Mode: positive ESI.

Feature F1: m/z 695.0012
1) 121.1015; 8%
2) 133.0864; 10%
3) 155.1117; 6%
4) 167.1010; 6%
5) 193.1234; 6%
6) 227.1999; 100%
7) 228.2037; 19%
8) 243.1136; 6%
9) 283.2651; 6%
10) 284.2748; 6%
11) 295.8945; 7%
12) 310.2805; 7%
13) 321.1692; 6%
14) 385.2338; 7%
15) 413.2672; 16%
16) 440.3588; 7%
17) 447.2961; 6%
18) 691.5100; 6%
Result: Low-mass fragments fit 133.0864 C6H13O3+, 121.1015 C9H13+. No confident formula. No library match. Retention 573 s.

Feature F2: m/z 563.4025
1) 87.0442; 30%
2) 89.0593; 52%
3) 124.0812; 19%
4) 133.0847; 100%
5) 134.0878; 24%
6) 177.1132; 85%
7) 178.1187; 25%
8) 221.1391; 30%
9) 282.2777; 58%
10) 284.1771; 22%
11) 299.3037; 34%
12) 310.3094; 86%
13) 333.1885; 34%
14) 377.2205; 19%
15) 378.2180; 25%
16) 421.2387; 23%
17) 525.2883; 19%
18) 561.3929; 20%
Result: Low-mass fragments fit 89.0593 C4H9O2+, 87.0442 C4H7O2+. Commonly read as 89.0593 (polyethylene glycol unit), though other structures fit. No confident formula. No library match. Retention 476 s.

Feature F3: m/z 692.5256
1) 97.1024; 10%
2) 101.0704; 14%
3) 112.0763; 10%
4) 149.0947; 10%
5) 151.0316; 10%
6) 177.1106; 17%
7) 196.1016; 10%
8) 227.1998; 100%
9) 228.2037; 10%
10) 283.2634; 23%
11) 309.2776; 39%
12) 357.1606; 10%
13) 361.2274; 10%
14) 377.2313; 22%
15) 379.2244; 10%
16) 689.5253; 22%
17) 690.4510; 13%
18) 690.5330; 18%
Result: Low-mass fragments fit 112.0763 C6H10NO+, 101.0704 C4H9N2O+. No confident formula. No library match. Retention 574 s.

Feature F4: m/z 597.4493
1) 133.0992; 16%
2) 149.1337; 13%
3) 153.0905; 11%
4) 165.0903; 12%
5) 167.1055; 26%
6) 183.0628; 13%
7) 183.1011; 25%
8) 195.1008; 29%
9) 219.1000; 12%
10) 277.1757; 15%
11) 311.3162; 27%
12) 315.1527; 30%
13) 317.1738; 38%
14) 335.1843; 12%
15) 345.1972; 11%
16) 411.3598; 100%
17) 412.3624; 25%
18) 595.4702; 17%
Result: No confident formula. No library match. Retention 537 s.

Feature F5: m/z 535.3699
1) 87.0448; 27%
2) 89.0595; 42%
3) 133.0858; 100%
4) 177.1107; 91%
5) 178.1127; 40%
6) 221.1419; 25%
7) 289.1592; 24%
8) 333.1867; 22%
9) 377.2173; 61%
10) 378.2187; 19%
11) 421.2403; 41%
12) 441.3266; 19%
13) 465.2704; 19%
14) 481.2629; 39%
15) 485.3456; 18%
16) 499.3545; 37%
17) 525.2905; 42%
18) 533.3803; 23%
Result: Low-mass fragments fit 89.0595 C4H9O2+, 87.0448 C4H7O2+. Commonly read as 89.0595 (polyethylene glycol unit), though other structures fit. No confident formula. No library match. Retention 478 s.

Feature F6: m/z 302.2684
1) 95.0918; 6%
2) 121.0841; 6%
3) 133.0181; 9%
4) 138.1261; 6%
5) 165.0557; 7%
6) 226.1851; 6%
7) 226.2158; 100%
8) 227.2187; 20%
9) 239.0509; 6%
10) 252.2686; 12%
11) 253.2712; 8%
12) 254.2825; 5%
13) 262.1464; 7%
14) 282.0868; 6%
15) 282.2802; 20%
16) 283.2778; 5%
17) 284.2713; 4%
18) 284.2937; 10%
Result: C17H36NO3+; most likely C17H35NO3 as [M+H]+. No structure assigned. Confidence 0.84. Retention 333 s.
Annotated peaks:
  226.2158 = C14H28NO+ (C3H8O2 lost)
Possible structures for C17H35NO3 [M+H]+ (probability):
  CCCCCCCCCCCC(=O)NCCOCCOC (in silico) 7%
  CCCCCCCCCCCC(=O)NCCOCC(C)O (in silico) 3%
  not listed 90%

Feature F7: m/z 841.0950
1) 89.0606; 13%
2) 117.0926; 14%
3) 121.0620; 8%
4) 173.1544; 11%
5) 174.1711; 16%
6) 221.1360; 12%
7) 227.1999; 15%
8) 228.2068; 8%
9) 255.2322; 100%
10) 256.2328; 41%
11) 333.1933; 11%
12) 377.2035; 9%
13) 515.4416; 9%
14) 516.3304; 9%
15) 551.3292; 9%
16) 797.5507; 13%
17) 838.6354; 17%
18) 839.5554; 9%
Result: Low-mass fragments fit 174.1711 C7H20N5+, 173.1544 C10H21O2+, 89.0606 C4H9O2+. No confident formula. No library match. Retention 592 s.

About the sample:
Species: Homo sapiens
MS platform: maXis
This injection: side: Left; time: lab visit; material: face skin swab; treatment: immunosuppressant therapy after organ transplant; extract: methanol 100%; method: reverse phase C18, ESI positive, maXis Impact HD; clinical group: transplant recipients, chronic illness
Dataset: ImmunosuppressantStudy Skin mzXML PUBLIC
